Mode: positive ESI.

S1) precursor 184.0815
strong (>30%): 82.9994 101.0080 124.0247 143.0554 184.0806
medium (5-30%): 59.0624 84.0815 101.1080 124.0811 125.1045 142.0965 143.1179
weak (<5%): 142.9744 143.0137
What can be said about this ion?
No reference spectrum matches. No confident formula. Low-mass fragments fit 84.0815 C5H10N+. Eluted at 18.2 min.

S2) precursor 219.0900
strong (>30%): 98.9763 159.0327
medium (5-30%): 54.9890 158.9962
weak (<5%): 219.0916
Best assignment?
Reads as metal adduct ion. Estimated probability 0.71. Eluted at 18.2 min.

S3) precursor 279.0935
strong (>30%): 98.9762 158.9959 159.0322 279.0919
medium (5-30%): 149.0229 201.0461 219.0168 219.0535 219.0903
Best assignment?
Ion formula C18H16OP+; adduct and structure open. Some main peaks are unassigned, so the spectrum may be mixed. Eluted at 18.2 min.

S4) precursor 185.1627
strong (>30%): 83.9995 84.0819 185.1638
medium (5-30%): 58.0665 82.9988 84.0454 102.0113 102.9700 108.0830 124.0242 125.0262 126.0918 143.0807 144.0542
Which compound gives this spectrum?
Best ion formula, uncertain: C10H21N2O+. Eluted at 18.3 min.

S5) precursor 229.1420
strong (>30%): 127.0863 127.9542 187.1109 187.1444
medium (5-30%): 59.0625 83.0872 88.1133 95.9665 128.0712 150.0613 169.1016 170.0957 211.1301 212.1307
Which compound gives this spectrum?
Best ion formula, uncertain: C12H21O4+. This spectrum alone may not be enough to confirm it. Eluted at 18.3 min.

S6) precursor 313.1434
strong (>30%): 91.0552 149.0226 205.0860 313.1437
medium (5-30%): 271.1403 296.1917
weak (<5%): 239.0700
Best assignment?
Likely Benzyl butyl phthalate, CCCCOC(=O)c1ccccc1C(=O)OCc1ccccc1 or a close isomer (C19H20O4, [M+H]+). Likely class: Benzene and substituted derivatives. Estimated probability 0.79. Eluted at 18.4 min.
Structure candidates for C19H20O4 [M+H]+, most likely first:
  Benzyl butyl phthalate, CCCCOC(=O)c1ccccc1C(=O)OCc1ccccc1 0.44
  something else 0.56
Assigned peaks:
  313.1437 C19H21O4+ precursor
  239.0700 C15H11O3+ (C4H10O lost)
  205.0860 C12H13O3+
  149.0226 C8H5O3+
  91.0552 C7H7+

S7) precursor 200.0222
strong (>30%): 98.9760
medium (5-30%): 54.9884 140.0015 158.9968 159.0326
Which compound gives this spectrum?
Likely calcium adduct ion: CaC6H10NO4+. Estimated probability 0.80. Eluted at 18.4 min.

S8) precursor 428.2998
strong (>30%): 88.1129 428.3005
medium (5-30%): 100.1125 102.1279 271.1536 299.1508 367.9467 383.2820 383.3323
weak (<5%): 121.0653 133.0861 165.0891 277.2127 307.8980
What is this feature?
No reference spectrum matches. Candidate ion formulas, none certain: C23H42NO6+ (60% of fragment height). If C23H42NO6+: assigned ions: 383.2820 C22H39O5+, 299.1508 C15H23O6+, 271.1536 C14H23O5+, 121.0653 C8H9O+. Eluted at 18.4 min.

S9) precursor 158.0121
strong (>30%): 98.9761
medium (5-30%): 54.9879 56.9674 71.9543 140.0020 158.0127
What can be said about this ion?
Reads as inorganic or metal-containing ion. Estimated probability 0.80. Eluted at 18.5 min.

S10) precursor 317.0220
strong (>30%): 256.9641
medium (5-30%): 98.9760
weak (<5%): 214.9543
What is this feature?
Reads as inorganic or metal-containing ion. Estimated probability 0.80. Eluted at 18.5 min.

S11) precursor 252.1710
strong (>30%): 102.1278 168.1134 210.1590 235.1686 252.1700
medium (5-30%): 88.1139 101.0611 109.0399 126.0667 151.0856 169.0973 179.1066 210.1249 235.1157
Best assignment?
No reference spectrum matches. Candidate ion formulas, none certain: C13H22N3O2+ (71% of fragment height). Neutral losses: C3H6 to 210.1249. Low-mass fragments fit 102.1278 C6H16N+. Eluted at 19.0 min.

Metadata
Sample origin: Mus musculus
Study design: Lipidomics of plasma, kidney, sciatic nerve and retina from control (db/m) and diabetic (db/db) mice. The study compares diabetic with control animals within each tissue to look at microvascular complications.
Run details: enos background: +/+; material: retina; health: control; genotype: db/m
Project: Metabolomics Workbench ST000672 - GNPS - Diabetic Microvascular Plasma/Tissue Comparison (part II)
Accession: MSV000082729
